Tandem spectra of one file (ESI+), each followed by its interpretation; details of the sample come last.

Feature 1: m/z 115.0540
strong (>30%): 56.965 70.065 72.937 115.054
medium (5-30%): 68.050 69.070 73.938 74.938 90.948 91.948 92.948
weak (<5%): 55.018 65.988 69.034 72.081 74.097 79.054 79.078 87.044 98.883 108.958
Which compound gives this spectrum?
Unassigned. RT = 2.7 min

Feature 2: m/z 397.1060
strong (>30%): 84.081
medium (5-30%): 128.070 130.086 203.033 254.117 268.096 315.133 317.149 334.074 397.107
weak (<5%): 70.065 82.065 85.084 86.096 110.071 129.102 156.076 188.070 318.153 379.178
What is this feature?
Tentative formulas, best first: C17H21N2O7S+, score 0.86. If right, neutral C17H20N2O7S, [M+H]+. Assuming C17H21N2O7S+: fragments: 334.074 C16H16NO5S+, 317.149 C17H21N2O4+, 315.133 C17H19N2O4+, 268.096 C16H14NO3+, 254.117 C16H16NO2+, 130.086 C6H12NO2+, 128.070 C6H10NO2+, 86.096 C5H12N+, 84.081 C5H10N+. Precursor loses SO3 to 317.149. RT = 2.7 min

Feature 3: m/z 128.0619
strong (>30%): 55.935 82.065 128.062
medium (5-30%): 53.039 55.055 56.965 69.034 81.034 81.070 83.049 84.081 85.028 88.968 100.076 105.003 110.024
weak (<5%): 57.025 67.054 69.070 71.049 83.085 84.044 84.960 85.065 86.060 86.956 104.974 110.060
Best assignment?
Likely inorganic or metal-containing ion. A better scan would help confirm this. RT = 2.7 min

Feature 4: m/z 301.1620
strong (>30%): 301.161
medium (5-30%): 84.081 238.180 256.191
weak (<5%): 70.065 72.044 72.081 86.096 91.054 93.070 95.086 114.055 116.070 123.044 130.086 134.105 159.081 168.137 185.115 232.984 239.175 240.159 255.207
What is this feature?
Fragments with one fitting formula: 130.086 C6H12NO2+, 116.070 C5H10NO2+, 114.055 C5H8NO2+, 93.070 C7H9+, 91.054 C7H7+, 86.096 C5H12N+, 84.081 C5H10N+, 72.081 C4H10N+, 72.044 C3H6NO+, 70.065 C4H8N+. Possible markers: 86.096 (leucine or isoleucine immonium), 84.081 (lysine or pipecolate immonium), 70.065 (proline immonium). RT = 2.7 min

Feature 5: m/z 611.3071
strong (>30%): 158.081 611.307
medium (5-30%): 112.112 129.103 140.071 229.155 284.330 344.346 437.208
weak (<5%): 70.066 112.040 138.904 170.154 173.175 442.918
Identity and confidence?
Fragments with one fitting formula: 158.081 C7H12NO3+, 112.112 C7H14N+. RT = 2.8 min

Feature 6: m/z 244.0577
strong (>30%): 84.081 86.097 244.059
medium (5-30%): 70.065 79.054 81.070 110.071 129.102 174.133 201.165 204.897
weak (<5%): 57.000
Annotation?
Best ion formula, uncertain: C11H11NNaO4+. Another ion of the same compound would help confirm this. RT = 2.8 min

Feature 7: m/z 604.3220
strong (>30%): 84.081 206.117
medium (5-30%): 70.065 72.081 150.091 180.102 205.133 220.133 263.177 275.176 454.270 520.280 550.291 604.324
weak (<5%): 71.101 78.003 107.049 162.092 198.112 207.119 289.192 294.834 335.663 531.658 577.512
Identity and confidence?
Best ion formula, uncertain: C31H46N3O9+. RT = 2.8 min.
Structure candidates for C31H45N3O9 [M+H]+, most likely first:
- O=C(CCc1ccc(O)cc1)NCCCN(CCCCNCC(=O)C(O)C(O)C(O)CO)C(=O)CCc1ccc(O)cc1 (in silico) 14%
- not listed 86%
Assigned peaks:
- 604.324 C31H46N3O9+ (precursor)
- 550.291 C31H40N3O6+
- 520.280 C30H38N3O5+
- 454.270 C26H36N3O4+
- 289.192 C17H25N2O2+
- 275.176 C16H23N2O2+
- 220.133 C13H18NO2+
- 206.117 C12H16NO2+
- 205.133 C12H17N2O+
- 198.112 C10H16NO3+
- 180.102 C10H14NO2+
- 162.092 C10H12NO+
- 150.091 C9H12NO+
- 107.049 C7H7O+
- 84.081 C5H10N+
- 72.081 C4H10N+
- 70.065 C4H8N+

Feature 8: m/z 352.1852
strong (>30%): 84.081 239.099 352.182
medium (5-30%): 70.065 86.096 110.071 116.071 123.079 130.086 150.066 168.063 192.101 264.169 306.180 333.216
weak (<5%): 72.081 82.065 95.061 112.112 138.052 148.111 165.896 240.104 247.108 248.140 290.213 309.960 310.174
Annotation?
Best ion formula, uncertain: C15H27N3NaO5+. A better scan would help confirm this. RT = 2.8 min.
Assigned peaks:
- 352.182 C15H27N3NaO5+ (precursor)
- 310.174 C13H25N3NaO4+
- 239.099 C9H16N2NaO4+
- 192.101 C11H14NO2+
- 168.063 C6H11NNaO3+
- 150.066 C7H8N3O+
- 130.086 C6H12NO2+
- 116.071 C5H10NO2+
- 112.112 C7H14N+
- 110.071 C5H8N3+
- 95.061 C5H7N2+
- 86.096 C5H12N+
- 84.081 C5H10N+
- 82.065 C5H8N+
- 72.081 C4H10N+
- 70.065 C4H8N+

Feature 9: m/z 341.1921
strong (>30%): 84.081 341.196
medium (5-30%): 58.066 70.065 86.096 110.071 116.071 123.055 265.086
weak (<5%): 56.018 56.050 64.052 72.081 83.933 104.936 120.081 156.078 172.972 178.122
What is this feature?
Tentative formulas, best first: C14H25N6O4+, score 0.14. Fragments with one fitting formula: 123.055 C6H7N2O+, 120.081 C8H10N+, 116.071 C5H10NO2+, 110.071 C5H8N3+, 86.096 C5H12N+, 84.081 C5H10N+, 72.081 C4H10N+, 70.065 C4H8N+, 58.066 C3H8N+, 56.050 C3H6N+. Possible markers: 110.071 (histidine immonium), 86.096 (leucine or isoleucine immonium), 84.081 (lysine or pipecolate immonium). RT = 2.8 min

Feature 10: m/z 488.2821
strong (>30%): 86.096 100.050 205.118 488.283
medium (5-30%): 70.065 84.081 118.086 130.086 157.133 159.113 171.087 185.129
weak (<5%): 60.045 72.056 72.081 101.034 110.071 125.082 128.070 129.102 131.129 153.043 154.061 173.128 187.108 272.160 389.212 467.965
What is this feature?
Fragments with one fitting formula: 171.087 C6H11N4O2+, 159.113 C7H15N2O2+, 157.133 C8H17N2O+, 130.086 C6H12NO2+, 118.086 C5H12NO2+, 100.050 C3H6N3O+, 86.096 C5H12N+, 84.081 C5H10N+, 70.065 C4H8N+. Possible markers: 86.096 (leucine or isoleucine immonium). RT = 2.8 min

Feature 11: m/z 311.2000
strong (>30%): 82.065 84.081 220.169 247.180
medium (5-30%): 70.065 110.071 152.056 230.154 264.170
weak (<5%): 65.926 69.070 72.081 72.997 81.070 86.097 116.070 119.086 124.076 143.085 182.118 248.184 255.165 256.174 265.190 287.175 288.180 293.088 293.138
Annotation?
Fragments with one fitting formula: 110.071 C5H8N3+, 84.081 C5H10N+, 82.065 C5H8N+, 70.065 C4H8N+. Possible markers: 110.071 (histidine immonium), 84.081 (lysine or pipecolate immonium), 70.065 (proline immonium). RT = 2.8 min

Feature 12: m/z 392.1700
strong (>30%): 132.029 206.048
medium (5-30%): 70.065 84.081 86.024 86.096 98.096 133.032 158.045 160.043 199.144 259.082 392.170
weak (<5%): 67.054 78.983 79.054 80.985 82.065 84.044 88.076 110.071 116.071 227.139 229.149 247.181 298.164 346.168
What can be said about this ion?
Fragments with one fitting formula: 158.045 C6H8NO4+, 98.096 C6H12N+, 86.096 C5H12N+, 86.024 C3H4NO2+, 84.081 C5H10N+, 70.065 C4H8N+. Possible markers: 86.096 (leucine or isoleucine immonium), 84.081 (lysine or pipecolate immonium), 70.065 (proline immonium). RT = 2.8 min

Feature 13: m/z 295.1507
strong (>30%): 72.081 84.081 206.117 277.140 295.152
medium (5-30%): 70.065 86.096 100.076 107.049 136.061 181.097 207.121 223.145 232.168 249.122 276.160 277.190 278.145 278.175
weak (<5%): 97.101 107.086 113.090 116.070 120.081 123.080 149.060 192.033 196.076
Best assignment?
Precursor loses H2O to 277.140. Fragments with one fitting formula: 120.081 C8H10N+, 107.086 C8H11+, 100.076 C5H10NO+, 86.096 C5H12N+, 84.081 C5H10N+, 72.081 C4H10N+, 70.065 C4H8N+. Possible markers: 84.081 (lysine or pipecolate immonium), 70.065 (proline immonium). RT = 2.8 min

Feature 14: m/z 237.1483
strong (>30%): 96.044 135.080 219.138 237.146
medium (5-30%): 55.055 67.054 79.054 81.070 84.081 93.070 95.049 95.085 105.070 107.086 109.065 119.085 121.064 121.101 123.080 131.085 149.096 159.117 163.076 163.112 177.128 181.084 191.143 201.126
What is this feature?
Precursor loses H2O to 219.138, CH2O2 to 191.143, C2H4O2 to 177.128. Fragments with one fitting formula: 163.112 C11H15O+, 159.117 C12H15+, 149.096 C10H13O+, 135.080 C9H11O+, 131.085 C10H11+, 121.101 C9H13+, 119.085 C9H11+, 109.065 C7H9O+, 107.086 C8H11+, 105.070 C8H9+, 95.085 C7H11+, 95.049 C6H7O+, 93.070 C7H9+, 84.081 C5H10N+, 81.070 C6H9+, 79.054 C6H7+, 67.054 C5H7+, 55.055 C4H7+. Possible markers: 84.081 (lysine or pipecolate immonium). RT = 2.8 min

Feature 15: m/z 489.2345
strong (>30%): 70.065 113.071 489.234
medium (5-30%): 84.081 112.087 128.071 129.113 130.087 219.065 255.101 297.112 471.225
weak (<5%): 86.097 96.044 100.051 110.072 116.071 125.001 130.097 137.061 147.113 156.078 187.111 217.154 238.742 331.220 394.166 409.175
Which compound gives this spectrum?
Tentative formulas, best first: C24H33N4O7+, score 0.13. Precursor loses H2O to 471.225. Fragments with one fitting formula: 130.087 C6H12NO2+, 129.113 C5H13N4+, 128.071 C6H10NO2+, 116.071 C5H10NO2+, 113.071 C5H9N2O+, 86.097 C5H12N+, 84.081 C5H10N+, 70.065 C4H8N+. Possible markers: 84.081 (lysine or pipecolate immonium), 70.065 (proline immonium). RT = 2.8 min

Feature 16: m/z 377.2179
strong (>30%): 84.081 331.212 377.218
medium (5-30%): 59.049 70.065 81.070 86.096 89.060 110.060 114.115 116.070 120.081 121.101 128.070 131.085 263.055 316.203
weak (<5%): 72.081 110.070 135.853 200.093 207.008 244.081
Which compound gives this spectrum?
Best ion formula, uncertain: C19H29N4O4+. Another ion of the same compound would help confirm this. RT = 2.8 min.
Assigned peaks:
- 377.218 C19H29N4O4+ (precursor)
- 331.212 C18H27N4O2+
- 316.203 C18H26N3O2+
- 131.085 C10H11+
- 128.070 C6H10NO2+
- 121.101 C9H13+
- 120.081 C8H10N+
- 116.070 C5H10NO2+
- 110.060 C6H8NO+
- 86.096 C5H12N+
- 84.081 C5H10N+
- 81.070 C6H9+
- 72.081 C4H10N+
- 70.065 C4H8N+
- 59.049 C3H7O+

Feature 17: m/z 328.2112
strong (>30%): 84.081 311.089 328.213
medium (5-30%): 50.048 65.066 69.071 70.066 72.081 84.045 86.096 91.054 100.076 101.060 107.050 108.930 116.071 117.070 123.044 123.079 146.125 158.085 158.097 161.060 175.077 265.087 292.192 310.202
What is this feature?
Best ion formula, uncertain: C17H30NO5+. A better scan would help confirm this. RT = 2.8 min.
Assigned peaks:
- 328.213 C17H30NO5+ (precursor)
- 310.202 C17H28NO4+
- 161.060 C10H9O2+
- 158.097 C11H12N+
- 123.079 C8H11O+
- 123.044 C7H7O2+
- 117.070 C9H9+
- 116.071 C5H10NO2+
- 107.050 C7H7O+
- 101.060 C5H9O2+
- 100.076 C5H10NO+
- 91.054 C7H7+
- 86.096 C5H12N+
- 84.081 C5H10N+
- 84.045 C4H6NO+
- 72.081 C4H10N+
- 70.066 C4H8N+
- 69.071 C5H9+

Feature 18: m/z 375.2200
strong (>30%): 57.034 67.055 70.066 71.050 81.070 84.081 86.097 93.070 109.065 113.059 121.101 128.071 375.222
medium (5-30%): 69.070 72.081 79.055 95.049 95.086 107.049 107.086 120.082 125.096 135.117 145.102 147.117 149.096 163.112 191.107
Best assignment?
Fragments with one fitting formula: 163.112 C11H15O+, 149.096 C10H13O+, 147.117 C11H15+, 145.102 C11H13+, 135.117 C10H15+, 128.071 C6H10NO2+, 125.096 C8H13O+, 121.101 C9H13+, 113.059 C6H9O2+, 109.065 C7H9O+, 107.086 C8H11+, 107.049 C7H7O+, 95.086 C7H11+, 95.049 C6H7O+, 93.070 C7H9+, 86.097 C5H12N+, 84.081 C5H10N+, 81.070 C6H9+, 79.055 C6H7+, 72.081 C4H10N+, 71.050 C4H7O+, 70.066 C4H8N+, 69.070 C5H9+, 67.055 C5H7+, 57.034 C3H5O+. Possible markers: 86.097 (leucine or isoleucine immonium), 84.081 (lysine or pipecolate immonium), 70.066 (proline immonium). RT = 2.8 min

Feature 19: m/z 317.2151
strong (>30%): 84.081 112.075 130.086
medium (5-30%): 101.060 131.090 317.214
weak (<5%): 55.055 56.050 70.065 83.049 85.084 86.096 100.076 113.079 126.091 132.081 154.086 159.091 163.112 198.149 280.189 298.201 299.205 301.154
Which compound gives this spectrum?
Best ion formula, uncertain: C16H30NO5+. The selected precursor is its M+1 isotope peak. RT = 2.8 min

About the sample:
Source: Mus musculus
Instrument: Q Exactive
Method: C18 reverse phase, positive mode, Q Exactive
Extract: methanol-water (1:1)
Time: pre sleep deprivation
Sleep: sleep deprivation
Treatment: MV
Strain: C57BL/6N
Latitude and longitude as deposited: 42.06 N, 87.67 W
Material: stool
Dataset: ONR Primary - Stool
Accession: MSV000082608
